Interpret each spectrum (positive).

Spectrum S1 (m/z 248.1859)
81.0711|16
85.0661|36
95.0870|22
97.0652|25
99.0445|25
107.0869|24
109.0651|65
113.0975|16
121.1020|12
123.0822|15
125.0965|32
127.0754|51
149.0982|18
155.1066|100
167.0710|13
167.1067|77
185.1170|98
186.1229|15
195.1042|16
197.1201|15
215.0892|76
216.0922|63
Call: Best ion formula, uncertain: C12H26NO4+. RT = 0.8 min

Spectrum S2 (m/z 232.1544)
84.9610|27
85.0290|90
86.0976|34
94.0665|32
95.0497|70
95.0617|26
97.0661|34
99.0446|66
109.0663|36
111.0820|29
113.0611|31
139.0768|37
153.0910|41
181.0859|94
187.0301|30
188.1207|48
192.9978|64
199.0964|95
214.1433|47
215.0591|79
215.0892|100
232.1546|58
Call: Mass differences fit H2O to 214.1433, C6H10O4 to 86.0976. The ion is C11H22NO4+. This scan alone may not settle the call. Some main peaks are unassigned, so the spectrum may be mixed. RT = 0.8 min

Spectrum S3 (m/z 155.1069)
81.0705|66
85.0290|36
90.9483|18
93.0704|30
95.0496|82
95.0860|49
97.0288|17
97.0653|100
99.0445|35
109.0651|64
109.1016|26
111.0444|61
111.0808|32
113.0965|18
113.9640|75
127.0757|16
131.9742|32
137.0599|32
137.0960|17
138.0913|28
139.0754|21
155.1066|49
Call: Mass differences fit CH2O2 to 109.1016, C2H6O to 109.0651, C4H8 to 99.0445, C2H4O2 to 95.0860. Likely formula C9H14O2 ([M+H]+, ion C9H15O2+). RT = 0.8 min

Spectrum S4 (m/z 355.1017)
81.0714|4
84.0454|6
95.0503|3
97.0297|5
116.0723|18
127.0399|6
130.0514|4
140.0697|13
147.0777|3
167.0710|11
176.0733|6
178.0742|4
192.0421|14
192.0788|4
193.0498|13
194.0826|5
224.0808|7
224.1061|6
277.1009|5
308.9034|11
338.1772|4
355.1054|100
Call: Mass differences fit C6H10O5 to 193.0498. Fragments with one fitting formula: 127.0399 C6H7O3+, 84.0454 C4H6NO+. RT = 0.7 min

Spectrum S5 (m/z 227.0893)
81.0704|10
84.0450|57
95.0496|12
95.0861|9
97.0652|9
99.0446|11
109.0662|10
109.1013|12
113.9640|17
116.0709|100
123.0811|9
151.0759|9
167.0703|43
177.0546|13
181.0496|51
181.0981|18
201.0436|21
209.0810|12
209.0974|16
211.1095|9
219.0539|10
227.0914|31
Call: Best ion formula, uncertain: C11H15O5+. Some main peaks are unassigned, so the spectrum may be mixed. RT = 0.7 min

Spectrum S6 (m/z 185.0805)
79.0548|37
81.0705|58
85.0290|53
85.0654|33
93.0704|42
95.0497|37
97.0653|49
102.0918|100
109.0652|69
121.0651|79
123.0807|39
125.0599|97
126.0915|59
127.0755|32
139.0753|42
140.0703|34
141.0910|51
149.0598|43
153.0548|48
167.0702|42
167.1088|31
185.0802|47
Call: Mass differences fit CH4O to 153.0548, CO2 to 141.0910, C2H4O2 to 125.0599, CH2O2 + H2O to 121.0651. Fragment formulas: 125.0599 C7H9O2+, 121.0651 C8H9O+, 109.0652 C7H9O+. Likely formula C9H12O4 ([M+H]+, ion C9H13O4+). RT = 0.7 min.
Possible structures for C9H12O4 [M+H]+ (probability): 0.15 Vanylglycol, COc1cc(C(O)CO)ccc1O; 0.85 other

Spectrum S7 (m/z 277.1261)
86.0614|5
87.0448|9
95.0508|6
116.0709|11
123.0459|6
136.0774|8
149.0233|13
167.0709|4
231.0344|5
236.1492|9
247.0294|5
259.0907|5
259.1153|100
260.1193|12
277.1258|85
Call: Mass differences fit H2O to 259.1153. Likely formula C10H22O7 ([M+Na]+, ion C10H22NaO7+). RT = 0.8 min

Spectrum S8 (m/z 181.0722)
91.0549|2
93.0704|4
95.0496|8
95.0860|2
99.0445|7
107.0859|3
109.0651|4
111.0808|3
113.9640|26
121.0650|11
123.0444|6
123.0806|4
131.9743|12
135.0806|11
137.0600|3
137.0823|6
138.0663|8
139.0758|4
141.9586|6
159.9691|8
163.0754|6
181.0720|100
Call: Mass differences fit HNCO to 138.0663, CO2 to 137.0823. Best ion formula, uncertain: C7H9N4O2+. RT = 0.7 min

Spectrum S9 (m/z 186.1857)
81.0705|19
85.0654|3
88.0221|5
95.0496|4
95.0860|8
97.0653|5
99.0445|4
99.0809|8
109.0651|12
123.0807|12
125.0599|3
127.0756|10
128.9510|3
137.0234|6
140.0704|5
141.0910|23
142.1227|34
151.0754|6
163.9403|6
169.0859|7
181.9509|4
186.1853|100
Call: Likely inorganic or metal-containing ion. This scan alone may not settle the call. RT = 0.7 min

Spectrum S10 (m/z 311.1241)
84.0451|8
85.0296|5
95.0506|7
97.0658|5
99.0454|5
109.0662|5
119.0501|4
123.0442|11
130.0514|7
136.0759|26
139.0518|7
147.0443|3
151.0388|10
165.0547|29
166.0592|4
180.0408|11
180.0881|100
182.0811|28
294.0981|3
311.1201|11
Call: Mass differences fit C5H7NO3 to 182.0811. Fragments: 182.0811 C9H12NO3+, 165.0547 C9H9O3+, 136.0759 C8H10NO+. [M+H]+ of C14H18N2O6, probably Glutamyltyrosine, NC(CCC(=O)NC(Cc1ccc(O)cc1)C(=O)O)C(=O)O. Likely class: Carboxylic acids and derivatives. RT = 0.7 min.
Possible structures for C14H18N2O6 [M+H]+ (probability): 0.87 Glutamyltyrosine, NC(CCC(=O)NC(Cc1ccc(O)cc1)C(=O)O)C(=O)O; 0.13 other

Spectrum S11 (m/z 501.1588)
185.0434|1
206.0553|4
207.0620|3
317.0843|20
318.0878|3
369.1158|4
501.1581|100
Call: Mass differences fit C5H8O4 to 369.1158. Assigned ions: 369.1158 C15H22NaO9+, 317.0843 C11H18NaO9+, 207.0620 C9H12NaO4+. [M+Na]+ of C20H30O13; a weak lead is COc1cc(OC)c(OC2OC(COC3OCC(O)(CO)C3O)C(O)C(O)C2O)c(OC)c1 or something close to it. Likely class: Organooxygen compounds. RT = 0.7 min

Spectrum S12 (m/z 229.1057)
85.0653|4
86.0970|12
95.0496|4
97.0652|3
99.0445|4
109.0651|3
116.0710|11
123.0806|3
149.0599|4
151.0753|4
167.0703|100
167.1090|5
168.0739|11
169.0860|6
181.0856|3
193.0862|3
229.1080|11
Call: Fragments with one fitting formula: 86.0970 C5H12N+. RT = 0.8 min

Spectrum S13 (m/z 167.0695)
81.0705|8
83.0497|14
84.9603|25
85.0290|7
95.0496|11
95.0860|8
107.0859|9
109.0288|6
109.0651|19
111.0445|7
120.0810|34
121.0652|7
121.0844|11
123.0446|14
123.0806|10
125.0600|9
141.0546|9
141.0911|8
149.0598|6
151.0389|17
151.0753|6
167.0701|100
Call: Mass differences fit H2O to 149.0598, C2H2O to 125.0600, CH2O2 to 121.0652. Fragments with one fitting formula: 123.0446 C7H7O2+, 109.0651 C7H9O+, 83.0497 C5H7O+. RT = 0.7 min

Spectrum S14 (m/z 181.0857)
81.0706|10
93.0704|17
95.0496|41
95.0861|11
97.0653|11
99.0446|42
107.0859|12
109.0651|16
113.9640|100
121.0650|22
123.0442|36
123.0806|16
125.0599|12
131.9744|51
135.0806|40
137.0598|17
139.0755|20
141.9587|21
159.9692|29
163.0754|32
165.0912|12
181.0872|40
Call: Mass differences fit H2O to 163.0754, C2H2O to 139.0755, CH2O2 to 135.0806, C2H4O2 to 121.0650. Assigned ions: 163.0754 C10H11O2+, 135.0806 C9H11O+, 123.0442 C7H7O2+, 121.0650 C8H9O+, 99.0446 C5H7O2+, 95.0496 C6H7O+. Best ion formula, uncertain: C10H13O3+. RT = 0.8 min

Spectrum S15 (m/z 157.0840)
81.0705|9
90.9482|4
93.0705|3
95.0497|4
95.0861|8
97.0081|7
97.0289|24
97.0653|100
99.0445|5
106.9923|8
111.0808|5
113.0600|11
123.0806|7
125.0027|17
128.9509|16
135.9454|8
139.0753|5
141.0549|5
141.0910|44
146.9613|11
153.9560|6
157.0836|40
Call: Best ion formula, uncertain: C6H14NaO3+. This spectrum alone may not be enough to confirm it. RT = 0.7 min

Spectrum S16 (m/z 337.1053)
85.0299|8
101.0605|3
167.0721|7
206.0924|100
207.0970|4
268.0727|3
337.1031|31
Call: Best ion formula, uncertain: C12H21N2O7S+. This scan alone may not settle the call. RT = 0.7 min

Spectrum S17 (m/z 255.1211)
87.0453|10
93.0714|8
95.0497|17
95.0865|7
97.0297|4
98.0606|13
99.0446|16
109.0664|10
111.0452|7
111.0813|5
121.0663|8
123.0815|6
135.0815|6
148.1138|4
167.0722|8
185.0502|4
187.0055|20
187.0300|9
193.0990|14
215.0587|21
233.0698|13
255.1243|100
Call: Best ion formula, uncertain: C13H19O5+. This spectrum alone may not be enough to confirm it. RT = 0.8 min

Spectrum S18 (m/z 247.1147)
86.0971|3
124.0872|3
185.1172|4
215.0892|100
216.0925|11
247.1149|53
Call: Mass differences fit CH4O to 215.0892. Best ion formula, uncertain: C9H20NaO6+. This scan alone may not settle the call. RT = 0.7 min

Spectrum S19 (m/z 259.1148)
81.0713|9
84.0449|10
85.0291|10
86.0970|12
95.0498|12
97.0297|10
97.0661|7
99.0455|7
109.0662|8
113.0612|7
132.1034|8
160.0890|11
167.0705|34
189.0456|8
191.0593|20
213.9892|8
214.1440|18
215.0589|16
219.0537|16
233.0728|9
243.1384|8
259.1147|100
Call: Fragments with one fitting formula: 95.0498 C6H7O+. RT = 0.7 min

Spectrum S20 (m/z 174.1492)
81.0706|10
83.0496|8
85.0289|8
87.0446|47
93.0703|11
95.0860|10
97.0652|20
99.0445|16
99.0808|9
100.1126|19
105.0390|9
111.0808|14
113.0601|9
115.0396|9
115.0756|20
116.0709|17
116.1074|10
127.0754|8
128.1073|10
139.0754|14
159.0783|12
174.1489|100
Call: Mass differences fit C2H6O to 128.1073, C3H9N to 115.0756. Likely formula C9H19NO2 ([M+H]+, ion C9H20NO2+). RT = 0.7 min

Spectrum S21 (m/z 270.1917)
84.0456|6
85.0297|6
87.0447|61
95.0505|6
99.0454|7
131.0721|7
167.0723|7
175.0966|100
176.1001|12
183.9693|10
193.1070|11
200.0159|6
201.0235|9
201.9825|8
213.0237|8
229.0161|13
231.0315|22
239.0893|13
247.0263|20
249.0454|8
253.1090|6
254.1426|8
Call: Likely formula C11H24O6 ([M+NH4]+, ion C11H28NO6+). This scan alone may not settle the call. RT = 0.7 min

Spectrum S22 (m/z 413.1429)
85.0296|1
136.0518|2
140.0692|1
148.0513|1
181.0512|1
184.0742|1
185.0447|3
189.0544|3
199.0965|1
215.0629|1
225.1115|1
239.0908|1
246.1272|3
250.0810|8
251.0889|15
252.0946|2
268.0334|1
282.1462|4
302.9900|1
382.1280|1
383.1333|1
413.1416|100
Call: Mass differences fit C6H10O5 to 251.0889. [M+Na]+ of C17H26O10; a weak lead is COc1cc(CC(O)CO)cc(OC)c1OC1OC(CO)C(O)C(O)C1O or something close to it. RT = 0.8 min.
Possible structures for C17H26O10 [M+Na]+ (probability): 0.67 COc1cc(CC(O)CO)cc(OC)c1OC1OC(CO)C(O)C(O)C1O; 0.33 other

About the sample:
Listed for the study as a whole: Homo sapiens, environmental samples
MS platform: Orbitrap (Q-Exactive)
Preparation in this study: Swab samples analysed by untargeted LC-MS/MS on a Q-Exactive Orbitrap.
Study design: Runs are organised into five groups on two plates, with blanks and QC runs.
Material: swab
